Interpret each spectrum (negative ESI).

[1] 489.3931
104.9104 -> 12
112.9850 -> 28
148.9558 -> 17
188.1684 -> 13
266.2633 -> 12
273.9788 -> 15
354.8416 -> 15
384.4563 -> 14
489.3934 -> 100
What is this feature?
Best ion formula, uncertain: C31H53O4-. A better scan would help confirm this. Some main peaks are unassigned, so the spectrum may be mixed. The spectrum may be mixed. RT 7.2 min. Energy setting: 35.

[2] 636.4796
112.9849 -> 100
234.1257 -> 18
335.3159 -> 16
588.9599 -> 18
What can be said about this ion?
Best ion formula, uncertain: C35H67NNaO7-. This ion alone may not settle the call. Estimated probability 0.86. RT 7.3 min. Energy setting: 35.
Fragment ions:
  112.9849 = C2H2NaO4-

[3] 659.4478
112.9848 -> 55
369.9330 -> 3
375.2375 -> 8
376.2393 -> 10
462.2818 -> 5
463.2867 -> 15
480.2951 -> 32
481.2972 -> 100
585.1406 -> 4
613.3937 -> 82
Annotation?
Ion formula C37H64NaO8-; adduct and structure open. This ion alone may not settle the call. Some main peaks are unassigned, so the spectrum may be mixed. The spectrum may be mixed. RT 7.2 min. Energy setting: 35.

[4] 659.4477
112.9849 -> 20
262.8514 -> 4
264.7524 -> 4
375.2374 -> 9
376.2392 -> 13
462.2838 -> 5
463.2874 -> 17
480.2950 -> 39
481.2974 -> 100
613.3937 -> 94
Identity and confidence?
Ion formula C37H64NaO8-; adduct and structure open. This ion alone may not settle the call. Some main peaks are unassigned, so the spectrum may be mixed. The spectrum may be mixed. RT 7.3 min. Energy setting: 35.

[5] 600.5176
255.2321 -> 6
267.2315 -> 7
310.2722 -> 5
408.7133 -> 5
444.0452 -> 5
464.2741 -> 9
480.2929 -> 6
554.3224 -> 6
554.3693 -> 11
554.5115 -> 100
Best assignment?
Ion formula C35H70NO6-; adduct and structure open. Class: Sphingolipids. A better scan would help confirm this. Estimated probability 0.98. RT 7.3 min. Energy setting: 35.
Fragment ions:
  255.2321 = C16H31O2-
  267.2315 = C17H31O2-
  310.2722 = C19H36NO2-
  554.5115 = C34H68NO4- (loss of CH2O2)

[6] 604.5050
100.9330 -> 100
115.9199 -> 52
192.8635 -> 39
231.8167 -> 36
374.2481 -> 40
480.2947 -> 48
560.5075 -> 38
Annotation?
Reads as inorganic or metal-containing ion. Estimated probability 0.65. RT 7.3 min. Energy setting: 35.

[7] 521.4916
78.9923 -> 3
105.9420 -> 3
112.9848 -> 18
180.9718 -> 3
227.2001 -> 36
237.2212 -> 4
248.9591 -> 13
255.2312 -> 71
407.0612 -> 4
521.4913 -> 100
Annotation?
Best ion formula, uncertain: C34H65O3-. Estimated probability 0.53. RT 7.3 min. Energy setting: 35.
Fragment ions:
  227.2001 = C14H27O2-
  237.2212 = C16H29O-
  255.2312 = C16H31O2-
  521.4913 = precursor
Chance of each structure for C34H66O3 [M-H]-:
  [(Z,12R)-12-hydroxyoctadec-9-enyl] hexadecanoate, CCCCCCCCCCCCCCCC(=O)OCCCCCCCCC=CCC(O)CCCCCC: 0.15
  tetradecanoyl icosanoate, CCCCCCCCCCCCCCCCCCCC(=O)OC(=O)CCCCCCCCCCCCC: 0.07
  18-oxooctadecyl hexadecanoate, CCCCCCCCCCCCCCCC(=O)OCCCCCCCCCCCCCCCCCC=O: 0.03
  not listed: 0.75

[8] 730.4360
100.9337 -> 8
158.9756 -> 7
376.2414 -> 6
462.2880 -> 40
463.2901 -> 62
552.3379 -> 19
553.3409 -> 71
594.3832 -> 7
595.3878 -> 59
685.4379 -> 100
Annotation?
Formula candidates: C37H64NO13- 0.41. RT 7.2 min. Energy setting: 35.

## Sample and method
Organism: Homo sapiens
Instrument: Obitrap ID-X Tribrid
Sample metadata: time: 219 days post-mortem; clinical group: deceased body donor; decomposition stage: Skeletonised; method: HILIC, negative ESI, metabolomics; material: tibial bone
Dataset: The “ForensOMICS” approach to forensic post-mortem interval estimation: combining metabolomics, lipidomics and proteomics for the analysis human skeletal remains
